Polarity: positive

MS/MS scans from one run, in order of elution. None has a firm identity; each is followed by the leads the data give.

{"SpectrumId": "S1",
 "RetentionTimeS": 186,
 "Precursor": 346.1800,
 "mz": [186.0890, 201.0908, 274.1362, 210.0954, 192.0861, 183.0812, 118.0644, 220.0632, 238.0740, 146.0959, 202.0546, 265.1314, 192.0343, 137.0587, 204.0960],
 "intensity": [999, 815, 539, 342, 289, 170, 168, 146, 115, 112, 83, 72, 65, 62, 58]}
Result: Fragments with one fitting formula: 146.0959 C10H12N+, 118.0644 C8H8N+.

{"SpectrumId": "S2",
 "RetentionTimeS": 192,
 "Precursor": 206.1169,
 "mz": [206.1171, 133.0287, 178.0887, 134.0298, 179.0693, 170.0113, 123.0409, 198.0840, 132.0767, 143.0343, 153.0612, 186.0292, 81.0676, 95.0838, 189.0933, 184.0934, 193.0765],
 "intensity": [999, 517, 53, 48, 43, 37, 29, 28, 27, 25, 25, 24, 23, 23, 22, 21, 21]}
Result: Ion formula probably C12H16NO2+. Estimated probability 0.83.
Peak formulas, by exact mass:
  133.0287 C8H5O2+ (C4H11N lost)
  206.1171 C12H16NO2+ (precursor)

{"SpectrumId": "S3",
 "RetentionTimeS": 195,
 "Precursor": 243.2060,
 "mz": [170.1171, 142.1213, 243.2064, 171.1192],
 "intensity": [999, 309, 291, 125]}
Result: Ion formula probably C13H27N2O2+. Estimated probability 0.71.
Peak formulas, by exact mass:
  142.1213 C8H16NO+ (C5H11NO lost)
  170.1171 C9H16NO2+ (C4H11N lost)
  243.2064 C13H27N2O2+ (precursor)
Ranked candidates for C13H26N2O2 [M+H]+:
  0.22 N,N,N',N'-tetraethylpentanediamide, CCN(CC)C(=O)CCCC(=O)N(CC)CC
  0.78 something else

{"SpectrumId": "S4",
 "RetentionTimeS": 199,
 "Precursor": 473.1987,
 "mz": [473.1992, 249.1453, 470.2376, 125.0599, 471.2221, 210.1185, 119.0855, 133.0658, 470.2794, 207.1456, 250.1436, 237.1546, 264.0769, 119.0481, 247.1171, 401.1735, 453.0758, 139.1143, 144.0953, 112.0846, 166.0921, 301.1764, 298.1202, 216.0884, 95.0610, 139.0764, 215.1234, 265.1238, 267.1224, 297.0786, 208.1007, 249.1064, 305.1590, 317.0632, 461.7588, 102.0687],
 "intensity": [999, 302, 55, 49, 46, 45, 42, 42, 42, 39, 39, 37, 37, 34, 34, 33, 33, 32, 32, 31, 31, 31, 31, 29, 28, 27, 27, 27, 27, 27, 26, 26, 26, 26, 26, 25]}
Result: Fragments with one fitting formula: 125.0599 C7H9O2+, 119.0855 C9H11+.

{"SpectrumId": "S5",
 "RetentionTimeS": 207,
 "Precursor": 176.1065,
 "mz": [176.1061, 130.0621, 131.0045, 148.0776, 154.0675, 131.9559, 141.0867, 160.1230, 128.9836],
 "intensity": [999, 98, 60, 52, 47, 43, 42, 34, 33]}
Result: Ion formula probably C11H14NO+.

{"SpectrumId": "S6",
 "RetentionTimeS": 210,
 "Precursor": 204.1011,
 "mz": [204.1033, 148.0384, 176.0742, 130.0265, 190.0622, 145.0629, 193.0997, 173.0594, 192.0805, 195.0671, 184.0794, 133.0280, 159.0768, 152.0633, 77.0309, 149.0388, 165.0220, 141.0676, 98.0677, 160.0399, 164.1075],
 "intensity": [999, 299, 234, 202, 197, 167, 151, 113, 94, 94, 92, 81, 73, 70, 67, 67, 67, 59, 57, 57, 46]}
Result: Mass differences fit CH5N to 173.0594, C4H8 to 148.0384.

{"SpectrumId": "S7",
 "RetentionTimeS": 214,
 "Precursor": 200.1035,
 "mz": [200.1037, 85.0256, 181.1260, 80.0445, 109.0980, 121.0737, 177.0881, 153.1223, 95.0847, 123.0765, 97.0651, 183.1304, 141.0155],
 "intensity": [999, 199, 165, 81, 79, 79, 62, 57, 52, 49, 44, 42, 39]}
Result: Fragments with one fitting formula: 97.0651 C6H9O+, 95.0847 C7H11+.

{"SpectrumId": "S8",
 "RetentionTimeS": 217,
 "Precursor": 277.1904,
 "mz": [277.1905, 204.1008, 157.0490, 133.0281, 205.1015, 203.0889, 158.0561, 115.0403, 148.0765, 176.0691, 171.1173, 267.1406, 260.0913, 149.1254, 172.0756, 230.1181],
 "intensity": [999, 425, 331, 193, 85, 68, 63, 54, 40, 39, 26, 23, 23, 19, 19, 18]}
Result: Ion C16H25N2O2+, likely [M+H]+ of C16H24N2O2; structure open. Estimated probability 0.80.
Peak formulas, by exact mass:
  115.0403 C8H5N+•
  133.0281 C8H5O2+ (C8H20N2 lost)
  176.0691 C10H10NO2+ (C6H15N lost)
  204.1008 C12H14NO2+ (C4H11N lost)
  277.1905 C16H25N2O2+ (precursor)
Ranked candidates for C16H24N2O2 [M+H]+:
  0.48 tetraethylphthalamide, CCN(CC)C(=O)c1ccccc1C(=O)N(CC)CC
  0.05 1-N,1-N,3-N,3-N-tetraethylbenzene-1,3-dicarboxamide, CCN(CC)C(=O)c1cccc(C(=O)N(CC)CC)c1
  0.47 something else

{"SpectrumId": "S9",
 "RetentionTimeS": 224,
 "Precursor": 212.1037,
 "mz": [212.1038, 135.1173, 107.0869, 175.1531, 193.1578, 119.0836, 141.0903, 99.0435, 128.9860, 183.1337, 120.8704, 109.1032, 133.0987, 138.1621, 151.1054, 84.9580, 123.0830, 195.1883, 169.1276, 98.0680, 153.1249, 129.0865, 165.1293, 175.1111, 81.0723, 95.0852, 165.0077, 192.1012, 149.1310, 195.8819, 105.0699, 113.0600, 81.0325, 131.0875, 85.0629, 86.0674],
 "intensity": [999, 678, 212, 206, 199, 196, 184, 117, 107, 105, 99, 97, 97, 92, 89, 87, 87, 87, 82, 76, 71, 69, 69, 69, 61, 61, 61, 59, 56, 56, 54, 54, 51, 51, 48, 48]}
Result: Fragments with one fitting formula: 113.0600 C6H9O2+, 105.0699 C8H9+, 95.0852 C7H11+.

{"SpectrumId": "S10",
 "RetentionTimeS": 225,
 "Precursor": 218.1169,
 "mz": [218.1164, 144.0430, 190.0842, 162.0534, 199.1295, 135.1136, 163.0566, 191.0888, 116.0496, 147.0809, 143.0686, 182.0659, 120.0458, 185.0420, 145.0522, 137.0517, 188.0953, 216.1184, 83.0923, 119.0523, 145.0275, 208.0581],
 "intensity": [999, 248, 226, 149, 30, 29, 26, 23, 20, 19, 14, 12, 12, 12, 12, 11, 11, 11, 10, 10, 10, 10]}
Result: Ion C13H16NO2+, likely [M+H]+ of C13H15NO2; structure open. A better scan would help confirm this. Estimated probability 0.71.
Peak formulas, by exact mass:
  116.0496 C8H6N+ (C5H10O2 lost)
  144.0430 C9H6NO+ (C4H10O lost)
  145.0275 C9H5O2+ (C4H11N lost)
  162.0534 C9H8NO2+ (C4H8 lost)
  218.1164 C13H16NO2+ (precursor)

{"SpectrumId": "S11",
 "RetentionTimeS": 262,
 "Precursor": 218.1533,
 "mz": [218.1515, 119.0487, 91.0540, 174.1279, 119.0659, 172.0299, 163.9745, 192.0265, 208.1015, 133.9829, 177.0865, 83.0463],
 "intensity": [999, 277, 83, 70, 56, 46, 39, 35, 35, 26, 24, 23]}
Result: Fragments with one fitting formula: 91.0540 C7H7+. Candidate ion formulas, none certain: C14H20NO+ (32% of fragment height).

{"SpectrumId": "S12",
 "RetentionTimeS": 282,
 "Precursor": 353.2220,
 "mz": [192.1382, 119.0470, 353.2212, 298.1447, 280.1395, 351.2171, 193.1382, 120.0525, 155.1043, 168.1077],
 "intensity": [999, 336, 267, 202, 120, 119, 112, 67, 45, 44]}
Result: Ion formula probably C22H29N2O2+. Estimated probability 0.84.
Peak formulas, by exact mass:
  192.1382 C12H18NO+ (C10H11NO lost)

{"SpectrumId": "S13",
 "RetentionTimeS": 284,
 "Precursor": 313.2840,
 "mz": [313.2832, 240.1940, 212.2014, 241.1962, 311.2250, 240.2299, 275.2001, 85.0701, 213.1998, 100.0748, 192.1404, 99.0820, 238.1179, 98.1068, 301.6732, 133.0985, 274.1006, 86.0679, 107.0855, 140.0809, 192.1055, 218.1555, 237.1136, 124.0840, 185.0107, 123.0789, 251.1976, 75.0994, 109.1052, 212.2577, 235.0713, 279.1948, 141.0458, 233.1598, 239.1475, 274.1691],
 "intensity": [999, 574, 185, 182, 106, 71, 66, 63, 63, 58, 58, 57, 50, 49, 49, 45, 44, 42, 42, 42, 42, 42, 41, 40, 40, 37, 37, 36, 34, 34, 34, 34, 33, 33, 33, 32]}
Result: Ion formula probably C18H37N2O2+.

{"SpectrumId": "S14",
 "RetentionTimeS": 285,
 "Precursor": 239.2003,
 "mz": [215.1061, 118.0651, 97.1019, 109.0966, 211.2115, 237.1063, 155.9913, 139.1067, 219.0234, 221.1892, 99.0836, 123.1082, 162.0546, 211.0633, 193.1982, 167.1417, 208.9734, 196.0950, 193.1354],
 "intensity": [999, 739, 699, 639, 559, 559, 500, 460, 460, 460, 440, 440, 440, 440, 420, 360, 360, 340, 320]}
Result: Ion formula probably C15H27O2+. Much of the strong signal is not assigned to this ion.

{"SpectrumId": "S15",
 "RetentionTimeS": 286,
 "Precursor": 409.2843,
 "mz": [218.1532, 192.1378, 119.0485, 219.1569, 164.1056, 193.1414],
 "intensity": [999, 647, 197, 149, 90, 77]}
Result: Ion formula probably C26H37N2O2+. Estimated probability 0.58.
Peak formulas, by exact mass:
  119.0485 C8H7O+
  164.1056 C10H14NO+
  192.1378 C12H18NO+
  218.1532 C14H20NO+ (C12H17NO lost)

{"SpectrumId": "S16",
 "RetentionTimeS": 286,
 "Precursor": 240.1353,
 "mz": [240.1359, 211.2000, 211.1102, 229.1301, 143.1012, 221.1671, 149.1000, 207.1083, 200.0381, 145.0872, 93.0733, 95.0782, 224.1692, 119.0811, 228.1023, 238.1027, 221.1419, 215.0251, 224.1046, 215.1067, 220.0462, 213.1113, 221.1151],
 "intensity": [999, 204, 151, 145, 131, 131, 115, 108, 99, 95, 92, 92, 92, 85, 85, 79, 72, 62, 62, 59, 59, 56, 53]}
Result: Composition C14H19NNaO+; not identified further. This ion alone may not settle the call.
